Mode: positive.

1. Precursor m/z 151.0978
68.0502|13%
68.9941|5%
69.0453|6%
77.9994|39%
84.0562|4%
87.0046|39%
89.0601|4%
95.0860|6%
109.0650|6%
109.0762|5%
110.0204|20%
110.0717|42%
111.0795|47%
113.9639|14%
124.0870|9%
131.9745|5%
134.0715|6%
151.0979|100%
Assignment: The ion is C7H11N4+. RT 993 s.

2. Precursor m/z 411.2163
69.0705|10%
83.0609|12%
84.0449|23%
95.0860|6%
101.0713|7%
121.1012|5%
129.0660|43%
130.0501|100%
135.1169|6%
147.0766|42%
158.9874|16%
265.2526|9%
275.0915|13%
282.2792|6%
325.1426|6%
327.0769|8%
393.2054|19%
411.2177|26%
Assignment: Ion formula probably C25H31O5+. A better scan would help confirm this. Some main peaks are unassigned, so the spectrum may be mixed. RT 990 s.

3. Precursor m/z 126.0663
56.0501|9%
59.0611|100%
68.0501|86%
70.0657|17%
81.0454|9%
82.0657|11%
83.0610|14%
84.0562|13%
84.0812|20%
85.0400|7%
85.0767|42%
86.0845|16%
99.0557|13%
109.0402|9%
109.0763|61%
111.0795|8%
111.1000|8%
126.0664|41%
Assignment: Ion C5H8N3O+, likely [M+H]+ of C5H7N3O; structure open. RT 983 s.
Fragment ions: 56.0501 = C3H6N+ loss of C2H2N2O; 59.0611 = C2H7N2+ loss of C3HNO; 68.0501 = C4H6N+ loss of CH2N2O; 70.0657 = C4H8N+ loss of CN2O; 81.0454 = C4H5N2+ loss of CH3NO; 83.0610 = C4H7N2+ loss of HNCO; 84.0562 = C3H6N3+ loss of C2H2O; 85.0400 = C3H5N2O+ loss of C2H3N; 99.0557 = C4H7N2O+ loss of HCN; 109.0402 = C5H5N2O+ loss of NH3; 126.0664 = precursor

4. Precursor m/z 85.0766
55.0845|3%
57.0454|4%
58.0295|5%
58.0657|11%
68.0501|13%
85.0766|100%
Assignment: Ion C4H9N2+, likely [M+H]+ of C4H8N2; structure open. RT 991 s.
Fragment ions: 57.0454 = C2H5N2+ loss of C2H4; 58.0657 = C3H8N+ loss of HCN; 68.0501 = C4H6N+ loss of NH3; 85.0766 = precursor

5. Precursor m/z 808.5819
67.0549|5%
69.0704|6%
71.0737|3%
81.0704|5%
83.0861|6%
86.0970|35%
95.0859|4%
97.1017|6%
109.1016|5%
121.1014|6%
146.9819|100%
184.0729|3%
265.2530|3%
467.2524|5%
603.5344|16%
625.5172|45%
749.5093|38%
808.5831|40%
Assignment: Ion C44H84NNaO8P+, likely [M+Na]+ of C44H84NO8P; structure open. Class: Glycerophospholipids. RT 992 s.
Fragment ions: 67.0549 = C5H7+; 69.0704 = C5H9+; 81.0704 = C6H9+; 83.0861 = C6H11+; 86.0970 = C5H12N+; 95.0859 = C7H11+; 97.1017 = C7H13+; 109.1016 = C8H13+; 121.1014 = C9H13+; 146.9819 = C2H5NaO4P+; 749.5093 = C41H75NaO8P+ loss of C3H9N; 808.5831 = precursor

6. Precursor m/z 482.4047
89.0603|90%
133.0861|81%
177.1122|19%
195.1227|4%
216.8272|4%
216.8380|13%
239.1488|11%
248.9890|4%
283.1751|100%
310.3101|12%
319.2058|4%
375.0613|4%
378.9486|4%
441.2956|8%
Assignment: Ion C25H56NO7+, likely [M+NH4]+ of C25H52O7; structure open. Class: Organooxygen compounds. RT 990 s.
Candidates for C25H52O7 [M+NH4]+, with the chance of each: CCCCCCCCCCCCCOCCOCCOCCOCCOCCOCCO: 0.27; CCCCCCCCCCCC(C)OCCOCCOCCOCCOCCOCCO (in silico): 0.08; something else: 0.65
Fragment ions: 239.1488 = C10H23O6+; 283.1751 = C12H27O7+ loss of C13H29N

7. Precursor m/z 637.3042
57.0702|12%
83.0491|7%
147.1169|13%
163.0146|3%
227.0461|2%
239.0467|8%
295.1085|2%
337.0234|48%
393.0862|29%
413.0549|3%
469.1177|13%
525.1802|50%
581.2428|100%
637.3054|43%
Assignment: [M+H]+ of C33H50O8P2; best candidate, uncertain: CC(C)(C)c1ccc(OP2(=O)OCC3(CO2)COP(=O)(Oc2ccc(C(C)(C)C)cc2C(C)(C)C)OC3)c(C(C)(C)C)c1. RT 987 s.
Candidates for C33H50O8P2 [M+H]+, with the chance of each: CC(C)(C)c1ccc(OP2(=O)OCC3(CO2)COP(=O)(Oc2ccc(C(C)(C)C)cc2C(C)(C)C)OC3)c(C(C)(C)C)c1: 0.65; something else: 0.35
Fragment ions: 57.0702 = C4H9+; 83.0491 = C5H7O+; 147.1169 = C11H15+; 239.0467 = C11H12O4P+; 393.0862 = C15H23O8P2+; 469.1177 = C21H27O8P2+ loss of C12H24; 525.1802 = C25H35O8P2+ loss of C8H16; 581.2428 = C29H43O8P2+ loss of C4H8; 637.3054 = precursor

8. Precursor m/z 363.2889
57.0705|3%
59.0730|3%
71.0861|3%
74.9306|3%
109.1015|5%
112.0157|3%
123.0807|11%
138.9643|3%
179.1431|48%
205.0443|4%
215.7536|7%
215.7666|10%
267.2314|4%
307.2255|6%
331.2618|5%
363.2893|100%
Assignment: [M+H]+ of C23H38O3; a weak lead is methyl 11-(3,4-dimethyl-5-pentylfuran-2-yl)undec-10-enoate, CCCCCc1oc(C=CCCCCCCCCC(=O)OC)c(C)c1C or something close to it. A better scan would help confirm this. RT 997 s.
Candidates for C23H38O3 [M+H]+, with the chance of each: methyl 11-(3,4-dimethyl-5-pentylfuran-2-yl)undec-10-enoate, CCCCCc1oc(C=CCCCCCCCCC(=O)OC)c(C)c1C: 0.51; something else: 0.49
Fragment ions: 57.0705 = C4H9+; 71.0861 = C5H11+; 109.1015 = C8H13+; 123.0807 = C8H11O+; 179.1431 = C12H19O+ loss of C11H20O2; 363.2893 = precursor

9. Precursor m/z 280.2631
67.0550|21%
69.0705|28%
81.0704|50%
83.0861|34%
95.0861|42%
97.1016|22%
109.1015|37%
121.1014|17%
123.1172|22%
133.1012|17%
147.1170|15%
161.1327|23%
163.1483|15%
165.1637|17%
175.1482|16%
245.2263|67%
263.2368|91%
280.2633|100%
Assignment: Tentatively the lipid FA 18:1;O amide (C18H35NO2, [M+H-H2O]+). RT 983 s.
Fragment ions: 67.0550 = C5H7+; 69.0705 = C5H9+; 81.0704 = C6H9+ loss of C12H25NO; 83.0861 = C6H11+ loss of C12H23NO; 95.0861 = C7H11+ loss of C11H23NO; 97.1016 = C7H13+ loss of C11H21NO; 109.1015 = C8H13+ loss of C10H21NO; 121.1014 = C9H13+ loss of C9H21NO; 123.1172 = C9H15+ loss of C9H19NO; 133.1012 = C10H13+ loss of C8H21NO; 147.1170 = C11H15+ loss of C7H19NO; 163.1483 = C12H19+ loss of C6H15NO; 165.1637 = C12H21+ loss of C6H13NO; 245.2263 = C18H29+ loss of H2O + NH3; 263.2368 = C18H31O+ loss of NH3; 280.2633 = precursor

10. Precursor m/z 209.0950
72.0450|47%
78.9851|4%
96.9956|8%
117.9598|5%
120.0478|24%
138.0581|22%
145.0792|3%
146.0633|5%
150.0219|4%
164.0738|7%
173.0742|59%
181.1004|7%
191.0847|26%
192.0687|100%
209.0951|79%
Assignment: Ion formula probably C7H17N2O3S+. The call may need more than this one scan. RT 985 s.
Fragment ions: 72.0450 = C3H6NO+ loss of C4H11NO2S; 96.9956 = CH5O3S+ loss of C6H12N2; 120.0478 = C4H10NOS+ loss of C3H7NO2; 138.0581 = C4H12NO2S+ loss of C3H5NO; 146.0633 = C6H12NOS+ loss of CH5NO2; 164.0738 = C6H14NO2S+ loss of CH3NO; 173.0742 = C7H13N2OS+ loss of 2 H2O; 181.1004 = C6H17N2O2S+ loss of CO; 191.0847 = C7H15N2O2S+ loss of H2O; 192.0687 = C7H14NO3S+ loss of NH3; 209.0951 = precursor

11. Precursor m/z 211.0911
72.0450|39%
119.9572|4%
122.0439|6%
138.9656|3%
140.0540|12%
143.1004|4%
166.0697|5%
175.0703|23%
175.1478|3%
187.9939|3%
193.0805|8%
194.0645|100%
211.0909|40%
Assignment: Neutral losses: NH3 to 194.0645, 2 H2O to 175.0703. Low-mass fragments fit 72.0450 C3H6NO+. No formula scored well. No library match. RT 996 s.

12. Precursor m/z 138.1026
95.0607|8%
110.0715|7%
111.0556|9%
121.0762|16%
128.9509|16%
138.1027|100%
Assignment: Ion C7H12N3+, likely [M+H]+ of C7H11N3; structure open. RT 994 s.
Candidates for C7H11N3 [M+H]+, with the chance of each: 5,6,7,8-tetrahydroimidazo[1,5-a]pyridin-7-amine, NC1CCn2cncc2C1: 0.12; 1-pyrazin-2-ylpropan-2-amine, CC(N)Cc1cnccn1: 0.03; 1-(5-methylpyrimidin-4-yl)ethanamine, Cc1cncnc1C(C)N: 0.03; something else: 0.82
Fragment ions: 95.0607 = C5H7N2+ loss of C2H5N; 110.0715 = C5H8N3+ loss of C2H4; 121.0762 = C7H9N2+ loss of NH3; 138.1027 = precursor

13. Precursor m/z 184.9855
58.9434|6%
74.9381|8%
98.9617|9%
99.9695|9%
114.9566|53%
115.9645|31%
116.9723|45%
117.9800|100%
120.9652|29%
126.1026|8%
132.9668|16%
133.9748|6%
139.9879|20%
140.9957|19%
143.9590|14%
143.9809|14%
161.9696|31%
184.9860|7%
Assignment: Likely inorganic or metal-containing ion. RT 994 s.

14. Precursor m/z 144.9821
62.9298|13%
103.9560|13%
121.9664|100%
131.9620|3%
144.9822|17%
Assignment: Likely inorganic or metal-containing ion. RT 993 s.

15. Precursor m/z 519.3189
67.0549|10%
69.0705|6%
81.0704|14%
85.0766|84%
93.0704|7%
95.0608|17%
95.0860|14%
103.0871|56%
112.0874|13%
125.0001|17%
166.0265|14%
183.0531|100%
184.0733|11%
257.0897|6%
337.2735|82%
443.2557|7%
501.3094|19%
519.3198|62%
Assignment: Neutral losses: H2O to 501.3094. Low-mass fragments fit 112.0874 C5H10N3+, 103.0871 C4H11N2O+, 95.0860 C7H11+, 95.0608 C5H7N2+, 93.0704 C7H9+, 85.0766 C4H9N2+, 81.0704 C6H9+, 69.0705 C5H9+, 67.0549 C5H7+. No formula scored well. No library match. RT 989 s.

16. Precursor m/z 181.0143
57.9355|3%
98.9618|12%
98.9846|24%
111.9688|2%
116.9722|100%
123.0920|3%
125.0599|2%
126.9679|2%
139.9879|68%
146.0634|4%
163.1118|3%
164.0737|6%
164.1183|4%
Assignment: Likely inorganic or metal-containing ion. A better scan would help confirm this. RT 997 s.

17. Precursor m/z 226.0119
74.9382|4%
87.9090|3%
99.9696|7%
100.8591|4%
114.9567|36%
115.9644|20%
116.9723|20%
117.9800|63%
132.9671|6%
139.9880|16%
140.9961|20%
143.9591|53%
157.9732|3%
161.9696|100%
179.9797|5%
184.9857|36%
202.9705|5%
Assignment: Likely inorganic or metal-containing ion. RT 992 s.

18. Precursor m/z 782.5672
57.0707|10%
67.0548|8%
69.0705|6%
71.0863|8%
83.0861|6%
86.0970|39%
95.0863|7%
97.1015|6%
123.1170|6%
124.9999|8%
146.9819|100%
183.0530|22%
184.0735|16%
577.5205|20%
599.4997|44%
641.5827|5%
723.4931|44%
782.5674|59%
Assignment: Ion formula probably C42H82NNaO8P+. RT 997 s.
Fragment ions: 57.0707 = C4H9+; 67.0548 = C5H7+; 69.0705 = C5H9+; 71.0863 = C5H11+; 83.0861 = C6H11+; 86.0970 = C5H12N+; 95.0863 = C7H11+; 97.1015 = C7H13+; 123.1170 = C9H15+; 146.9819 = C2H5NaO4P+; 183.0530 = C8H9NO4+•; 577.5205 = C37H69O4+; 782.5674 = precursor

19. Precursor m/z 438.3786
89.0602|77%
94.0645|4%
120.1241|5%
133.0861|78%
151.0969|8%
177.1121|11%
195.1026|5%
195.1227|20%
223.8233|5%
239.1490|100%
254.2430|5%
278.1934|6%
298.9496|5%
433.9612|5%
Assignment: Ion C23H52NO6+, likely [M+NH4]+ of C23H48O6; structure open. Class: Organooxygen compounds. RT 986 s.
Candidates for C23H48O6 [M+NH4]+, with the chance of each: 2-[2-[2-[2-(2-tridecoxyethoxy)ethoxy]ethoxy]ethoxy]ethanol, CCCCCCCCCCCCCOCCOCCOCCOCCOCCO: 0.20; CCCCCCCCCCCC(C)OCCOCCOCCOCCOCCO (in silico): 0.11; something else: 0.69
Fragment ions: 151.0969 = C6H15O4+; 195.1227 = C8H19O5+; 239.1490 = C10H23O6+ loss of C13H29N

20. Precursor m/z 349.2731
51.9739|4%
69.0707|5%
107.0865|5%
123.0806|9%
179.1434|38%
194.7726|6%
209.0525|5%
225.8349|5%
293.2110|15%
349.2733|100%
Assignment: Ion C22H37O3+, likely [M+H]+ of C22H36O3; structure open. RT 990 s.
Candidates for C22H36O3 [M+H]+, with the chance of each: 12,15-Epoxy-13,14-dimethyleicosa-10,12,14-trienoic acid, CCCCCc1oc(C=CCCCCCCCCC(=O)O)c(C)c1C: 0.19; something else: 0.81
Fragment ions: 69.0707 = C5H9+; 107.0865 = C8H11+; 123.0806 = C8H11O+; 179.1434 = C12H19O+ loss of C10H18O2; 293.2110 = C18H29O3+ loss of C4H8; 349.2733 = precursor

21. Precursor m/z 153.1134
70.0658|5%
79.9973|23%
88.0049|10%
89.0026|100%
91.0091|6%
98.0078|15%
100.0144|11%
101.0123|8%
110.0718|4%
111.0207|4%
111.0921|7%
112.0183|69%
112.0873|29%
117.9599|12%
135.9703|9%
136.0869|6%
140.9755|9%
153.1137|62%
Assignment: Ion formula probably C7H13N4+. Some main peaks are unassigned, so the spectrum may be mixed. RT 989 s.

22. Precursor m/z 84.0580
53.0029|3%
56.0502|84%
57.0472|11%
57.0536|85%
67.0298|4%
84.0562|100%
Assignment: Ion C3H6N3+, likely [M+H]+ of C3H5N3; structure open. RT 997 s.

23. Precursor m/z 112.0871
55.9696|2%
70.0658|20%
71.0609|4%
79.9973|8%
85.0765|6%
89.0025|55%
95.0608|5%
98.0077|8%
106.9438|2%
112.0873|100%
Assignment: Ion C5H10N3+, likely [M+H]+ of C5H9N3; structure open. RT 985 s.

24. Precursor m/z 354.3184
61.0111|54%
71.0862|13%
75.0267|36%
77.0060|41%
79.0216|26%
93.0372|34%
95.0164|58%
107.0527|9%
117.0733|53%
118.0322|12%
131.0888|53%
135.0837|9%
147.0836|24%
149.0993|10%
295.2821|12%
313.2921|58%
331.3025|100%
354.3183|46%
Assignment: Low-mass fragments fit 71.0862 C5H11+. No formula scored well. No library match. RT 998 s.

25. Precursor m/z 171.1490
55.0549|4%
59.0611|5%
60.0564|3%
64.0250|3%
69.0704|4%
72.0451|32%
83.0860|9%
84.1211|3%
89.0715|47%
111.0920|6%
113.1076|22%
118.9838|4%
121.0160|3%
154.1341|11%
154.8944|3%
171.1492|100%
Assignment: [M+H]+ of C9H18N2O; best candidate, uncertain: 3-Cyclohexyl-1,1-dimethylurea, CN(C)C(=O)NC1CCCCC1. RT 986 s.
Candidates for C9H18N2O [M+H]+, with the chance of each: 3-Cyclohexyl-1,1-dimethylurea, CN(C)C(=O)NC1CCCCC1: 0.66; something else: 0.34
Fragment ions: 55.0549 = C4H7+ loss of C5H12N2O; 59.0611 = C2H7N2+ loss of C7H12O; 69.0704 = C5H9+ loss of C4H10N2O; 72.0451 = C3H6NO+ loss of C6H13N; 83.0860 = C6H11+ loss of C3H8N2O; 89.0715 = C3H9N2O+ loss of C6H10; 111.0920 = C6H11N2+ loss of C3H8O; 113.1076 = C6H13N2+ loss of C3H6O; 171.1492 = precursor

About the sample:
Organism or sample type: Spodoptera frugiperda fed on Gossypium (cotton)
Acquired on: Q Exactive
Preparation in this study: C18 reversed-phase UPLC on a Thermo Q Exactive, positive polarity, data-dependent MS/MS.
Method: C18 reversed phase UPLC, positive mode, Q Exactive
Material: larval midgut content
Project: Massive Cotton pos gutcontent faeces
